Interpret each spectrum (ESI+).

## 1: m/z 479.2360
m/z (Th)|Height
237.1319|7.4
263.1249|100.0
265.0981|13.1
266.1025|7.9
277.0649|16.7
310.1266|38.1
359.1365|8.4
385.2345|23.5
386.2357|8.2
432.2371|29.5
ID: Tentative composition C22H36N2NaO8+. (p = 0.64). Eluted at 444 s.

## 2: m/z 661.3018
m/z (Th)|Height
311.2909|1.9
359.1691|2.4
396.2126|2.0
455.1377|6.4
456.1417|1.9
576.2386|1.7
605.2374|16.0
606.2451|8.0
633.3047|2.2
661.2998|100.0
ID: Losses from the precursor: CO to 633.3047, C4H8 to 605.2374. Formula: undetermined. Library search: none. Eluted at 466 s.

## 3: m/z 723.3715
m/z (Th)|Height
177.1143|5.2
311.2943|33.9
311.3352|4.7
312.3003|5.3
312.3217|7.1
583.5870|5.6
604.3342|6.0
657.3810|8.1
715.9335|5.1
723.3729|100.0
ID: Tentative composition C36H60KO12+. This ion alone may not settle the call. Eluted at 478 s.

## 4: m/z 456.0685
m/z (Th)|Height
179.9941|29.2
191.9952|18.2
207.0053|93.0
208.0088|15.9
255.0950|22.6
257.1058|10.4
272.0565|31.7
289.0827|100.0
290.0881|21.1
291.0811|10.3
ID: Ranked ion formulas (unconfirmed): C21H18N3O5S2+, score 0.16. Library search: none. Eluted at 480 s.

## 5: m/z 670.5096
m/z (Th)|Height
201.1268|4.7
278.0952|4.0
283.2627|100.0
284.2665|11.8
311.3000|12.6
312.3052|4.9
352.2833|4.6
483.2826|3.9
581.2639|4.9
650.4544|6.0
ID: Tentatively CCCCCCCCCCCCCCCC(=O)OCCOCCOCCOCCOCCOCCOCCOCCOCCO or a related isomer (C34H68O11, [M+NH4]+). A better scan would help confirm this. (p = 0.65). Eluted at 504 s.
Structure candidates for C34H68O11 [M+NH4]+, most likely first: CCCCCCCCCCCCCCCC(=O)OCCOCCOCCOCCOCCOCCOCCOCCOCCO, p=0.65; other, p=0.35

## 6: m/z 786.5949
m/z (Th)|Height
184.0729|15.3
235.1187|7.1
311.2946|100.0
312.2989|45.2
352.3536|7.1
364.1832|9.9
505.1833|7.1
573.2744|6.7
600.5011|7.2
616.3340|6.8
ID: Tentatively CCCCCCCCCCCCCCCCCC(=O)OCCOCCOCCOCCOCCOCCOCCOCCOCCOCCOCCO or a related isomer (C40H80O13, [M+NH4]+). A better scan would help confirm this. (p = 0.61). Eluted at 538 s.
Structure candidates for C40H80O13 [M+NH4]+, most likely first: CCCCCCCCCCCCCCCCCC(=O)OCCOCCOCCOCCOCCOCCOCCOCCOCCOCCOCCO, p=0.61; other, p=0.39

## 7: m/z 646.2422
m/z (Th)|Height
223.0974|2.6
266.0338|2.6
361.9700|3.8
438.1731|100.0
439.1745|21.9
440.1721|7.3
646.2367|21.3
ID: Ranked ion formulas (unconfirmed): C31H40N3O10S+, score 0.12. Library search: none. Eluted at 544 s.

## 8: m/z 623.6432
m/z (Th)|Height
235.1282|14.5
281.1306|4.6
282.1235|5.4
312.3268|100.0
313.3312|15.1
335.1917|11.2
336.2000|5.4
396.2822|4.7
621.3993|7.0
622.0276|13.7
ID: Tentative composition C40H83N2O2+. (p = 0.56). Eluted at 562 s.

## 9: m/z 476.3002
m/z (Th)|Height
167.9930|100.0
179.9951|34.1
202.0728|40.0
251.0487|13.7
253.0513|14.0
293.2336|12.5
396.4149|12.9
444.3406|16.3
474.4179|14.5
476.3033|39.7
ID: Tentative composition C27H42NO6+. Eluted at 601 s.

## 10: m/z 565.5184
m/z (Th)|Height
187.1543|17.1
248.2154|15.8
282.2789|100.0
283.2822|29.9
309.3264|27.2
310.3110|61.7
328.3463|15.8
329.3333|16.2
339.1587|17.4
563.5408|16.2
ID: Tentative composition C36H69O4+. This ion alone may not settle the call. Much of the strong signal is not assigned to this ion. Eluted at 636 s.

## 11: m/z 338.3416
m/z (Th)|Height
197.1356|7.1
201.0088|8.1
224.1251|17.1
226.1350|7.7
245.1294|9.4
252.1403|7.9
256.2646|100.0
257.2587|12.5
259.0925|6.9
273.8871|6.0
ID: Tentative composition C22H44NO+. Eluted at 642 s.

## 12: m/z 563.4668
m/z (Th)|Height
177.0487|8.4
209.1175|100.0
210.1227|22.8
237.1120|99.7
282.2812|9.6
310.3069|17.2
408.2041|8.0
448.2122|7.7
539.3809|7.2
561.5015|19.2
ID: Ranked ion formulas (unconfirmed): C35H63O5+, score 0.33. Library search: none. Eluted at 662 s.

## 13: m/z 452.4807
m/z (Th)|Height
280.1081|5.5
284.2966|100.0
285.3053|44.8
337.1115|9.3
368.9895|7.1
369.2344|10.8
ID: Tentative composition C30H62NO+. Eluted at 678 s.

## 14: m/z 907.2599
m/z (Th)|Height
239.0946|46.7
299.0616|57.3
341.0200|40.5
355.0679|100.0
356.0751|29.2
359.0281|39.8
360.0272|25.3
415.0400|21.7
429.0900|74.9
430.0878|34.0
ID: Likely siloxane background ion. (p = 0.95). Eluted at 683 s.

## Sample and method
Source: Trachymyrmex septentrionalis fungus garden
MS platform: maXis
Method: C18 reversed phase, ESI, maXis Q-TOF
Material: fungus garden
Extract: dichloromethane/methanol
Dataset: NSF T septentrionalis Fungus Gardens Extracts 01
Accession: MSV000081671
